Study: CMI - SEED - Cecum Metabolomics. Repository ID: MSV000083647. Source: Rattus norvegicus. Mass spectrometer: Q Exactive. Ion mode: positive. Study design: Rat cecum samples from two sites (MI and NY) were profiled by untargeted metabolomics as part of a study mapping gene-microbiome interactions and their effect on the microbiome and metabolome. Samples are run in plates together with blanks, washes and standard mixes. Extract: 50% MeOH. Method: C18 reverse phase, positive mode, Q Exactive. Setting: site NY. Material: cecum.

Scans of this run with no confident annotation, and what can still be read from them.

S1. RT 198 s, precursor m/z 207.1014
{189.0908 = 100 (C12H13O2+ loss of H2O) / 123.0439 = 98 (C7H7O2+ loss of C5H8O) / 84.9597 = 82 / 161.0597 = 34 (C10H9O2+ loss of C2H6O) / 143.9968 = 33 / 207.1014 = 28 (C12H15O3+ (precursor)) / 149.0597 = 13 (C9H9O2+ loss of C3H6O) / 102.9705 = 10 / 125.9860 = 9 / 147.0792 = 7 / 69.0700 = 6 (C5H9+) / 118.0660 = 5 / 74.9954 = 5 / 86.9219 = 5}
Interpretation: C12H15O3+; most likely C12H14O3 as [M+H]+. No structure assigned. Estimated probability 0.81.
Structure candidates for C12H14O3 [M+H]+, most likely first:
CC12CCC(Cc3cc(O)c(O)cc31)O2: 0.07
spiro[3,4-dihydrochromene-2,2'-oxolane]-6-ol, Oc1ccc2c(c1)CCC1(CCCO1)O2: 0.05
Bruguierol C, CC12CCC(Cc3cc(O)cc(O)c31)O2: 0.04
other: 0.84

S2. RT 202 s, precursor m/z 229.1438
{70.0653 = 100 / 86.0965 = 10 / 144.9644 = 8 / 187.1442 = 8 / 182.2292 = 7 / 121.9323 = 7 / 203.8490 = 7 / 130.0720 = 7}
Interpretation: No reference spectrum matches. Formula candidates: C13H17N4+ 0.08. Small ions: 86.0965 C5H12N+, 70.0653 C4H8N+. Possible markers: 70.0653 (proline immonium).

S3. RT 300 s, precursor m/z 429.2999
{107.0855 = 100 (C8H11+) / 95.0853 = 95 (C7H11+) / 239.1269 = 70 (C13H19O4+) / 177.1638 = 58 (C13H21+) / 81.0702 = 47 (C6H9+) / 74.0272 = 37 / 58.9063 = 35}
Interpretation: Best ion formula, uncertain: C27H41O4+. Estimated probability 0.82.

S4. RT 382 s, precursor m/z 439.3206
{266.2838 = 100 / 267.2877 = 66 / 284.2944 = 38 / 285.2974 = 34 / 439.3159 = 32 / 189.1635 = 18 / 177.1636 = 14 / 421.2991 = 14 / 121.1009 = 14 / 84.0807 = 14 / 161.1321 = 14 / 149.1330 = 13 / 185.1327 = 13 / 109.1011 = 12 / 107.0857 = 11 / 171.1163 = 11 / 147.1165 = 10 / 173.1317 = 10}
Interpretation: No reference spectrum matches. No formula scored well. Small ions: 171.1163 C13H15+, 161.1321 C12H17+, 149.1330 C11H17+, 147.1165 C11H15+, 121.1009 C9H13+, 109.1011 C8H13+, 107.0857 C8H11+, 84.0807 C5H10N+.

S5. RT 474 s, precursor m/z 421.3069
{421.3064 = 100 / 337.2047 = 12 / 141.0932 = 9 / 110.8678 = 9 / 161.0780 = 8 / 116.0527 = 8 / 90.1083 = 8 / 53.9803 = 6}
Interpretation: Best ion formula, uncertain: C24H46KO3+. This ion alone may not settle the call.
